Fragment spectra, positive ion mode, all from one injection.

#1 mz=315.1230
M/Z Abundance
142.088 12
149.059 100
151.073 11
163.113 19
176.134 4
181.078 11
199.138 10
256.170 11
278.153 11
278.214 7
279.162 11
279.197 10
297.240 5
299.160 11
Best ion formula, uncertain: C18H19O5+. A better scan would help confirm this. Observed at 4.5 min.

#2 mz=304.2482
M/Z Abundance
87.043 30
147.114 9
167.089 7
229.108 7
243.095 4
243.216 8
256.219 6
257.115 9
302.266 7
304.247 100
Best ion formula, uncertain: C16H34NO4+. Observed at 4.5 min.

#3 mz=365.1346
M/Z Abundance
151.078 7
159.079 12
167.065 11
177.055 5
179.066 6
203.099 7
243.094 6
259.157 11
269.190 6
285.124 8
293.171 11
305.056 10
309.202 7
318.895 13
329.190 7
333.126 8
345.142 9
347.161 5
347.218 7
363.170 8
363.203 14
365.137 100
Best ion formula, uncertain: C20H22NaO5+. This ion alone may not settle the call. Observed at 4.4 min.

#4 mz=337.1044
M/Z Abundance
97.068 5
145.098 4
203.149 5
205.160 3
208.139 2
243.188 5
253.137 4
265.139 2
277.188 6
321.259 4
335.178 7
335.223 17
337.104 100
Composition C18H18NaO5+; not identified further. This ion alone may not settle the call. Observed at 4.2 min.

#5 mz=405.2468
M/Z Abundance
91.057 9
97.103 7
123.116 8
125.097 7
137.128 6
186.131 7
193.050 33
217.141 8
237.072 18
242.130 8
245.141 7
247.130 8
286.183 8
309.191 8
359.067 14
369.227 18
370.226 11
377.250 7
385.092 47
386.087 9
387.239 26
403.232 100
Composition C20H37O8+; not identified further. A better scan would help confirm this. Observed at 4.2 min.

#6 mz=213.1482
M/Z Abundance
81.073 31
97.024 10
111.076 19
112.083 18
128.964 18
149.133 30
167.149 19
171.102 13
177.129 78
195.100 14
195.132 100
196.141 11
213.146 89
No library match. Formula: undetermined. Mass differences fit C3H6 to 171.102, CH2O2 + H2O to 149.133. Fragments with one fitting formula: 149.133 C11H17+. Observed at 4.2 min.

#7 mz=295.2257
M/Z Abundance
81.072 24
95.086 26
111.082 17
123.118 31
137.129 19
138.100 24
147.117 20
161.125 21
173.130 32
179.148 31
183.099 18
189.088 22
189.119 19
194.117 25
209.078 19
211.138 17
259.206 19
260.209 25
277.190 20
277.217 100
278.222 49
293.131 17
Composition C18H31O3+; not identified further. Much of the strong signal is not assigned to this ion. Observed at 4.2 min.

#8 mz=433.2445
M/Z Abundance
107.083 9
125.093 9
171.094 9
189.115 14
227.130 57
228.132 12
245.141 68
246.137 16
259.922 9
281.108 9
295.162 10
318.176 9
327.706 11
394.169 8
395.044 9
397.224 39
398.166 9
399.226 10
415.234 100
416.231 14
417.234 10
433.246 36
Composition C21H37O9+; not identified further. A better scan would help confirm this. Observed at 4.3 min.

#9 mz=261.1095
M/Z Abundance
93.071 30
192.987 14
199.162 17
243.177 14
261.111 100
Best ion formula, uncertain: C13H18NaO4+. This ion alone may not settle the call. Observed at 4.3 min.

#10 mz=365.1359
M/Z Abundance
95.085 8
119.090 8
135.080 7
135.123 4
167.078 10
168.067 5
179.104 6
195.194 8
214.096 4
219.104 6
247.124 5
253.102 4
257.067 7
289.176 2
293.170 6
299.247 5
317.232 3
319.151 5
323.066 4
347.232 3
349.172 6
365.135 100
Best ion formula, uncertain: C20H22NaO5+. This ion alone may not settle the call. Observed at 4.4 min.

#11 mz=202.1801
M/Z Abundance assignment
174.186 100 C10H24NO+ (CO lost)
175.192 25
184.168 26
185.071 19
202.181 63 C11H24NO2+ precursor
Ion C11H24NO2+, likely [M+H]+ of C11H23NO2; structure open. A better scan would help confirm this. Observed at 4.4 min.

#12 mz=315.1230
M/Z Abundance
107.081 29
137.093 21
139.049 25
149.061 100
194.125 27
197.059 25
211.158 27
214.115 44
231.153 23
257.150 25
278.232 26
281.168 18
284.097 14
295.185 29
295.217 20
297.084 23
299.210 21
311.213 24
Best ion formula, uncertain: C18H19O5+. A better scan would help confirm this. Much of the strong signal is not assigned to this ion. Observed at 4.3 min.

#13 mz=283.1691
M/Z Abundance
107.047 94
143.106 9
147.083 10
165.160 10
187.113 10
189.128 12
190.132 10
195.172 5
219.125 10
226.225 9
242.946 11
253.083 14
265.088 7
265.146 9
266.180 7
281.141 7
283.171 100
Best ion formula, uncertain: C19H23O2+. A better scan would help confirm this. Much of the strong signal is not assigned to this ion. Observed at 4.3 min.

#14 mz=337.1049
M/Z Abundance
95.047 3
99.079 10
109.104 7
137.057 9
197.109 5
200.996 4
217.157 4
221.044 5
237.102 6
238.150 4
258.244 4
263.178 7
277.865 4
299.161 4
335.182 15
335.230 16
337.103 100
Composition C18H18NaO5+; not identified further. This ion alone may not settle the call. Observed at 4.4 min.

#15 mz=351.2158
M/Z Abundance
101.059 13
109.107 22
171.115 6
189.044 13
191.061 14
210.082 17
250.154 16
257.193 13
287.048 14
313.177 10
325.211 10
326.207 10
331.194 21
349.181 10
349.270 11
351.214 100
Best ion formula, uncertain: C20H31O5+. A better scan would help confirm this. Observed at 4.4 min.

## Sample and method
Source: Homo sapiens
Acquired on: maXis
Preparation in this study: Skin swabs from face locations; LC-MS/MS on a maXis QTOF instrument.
Time: day 1, 8 hours after first use
Treatment: Colgate facial cleanser
Material: facial skin swab
Dataset: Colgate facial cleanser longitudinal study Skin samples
Tags: Facial cleanser, skin, temporal
MassIVE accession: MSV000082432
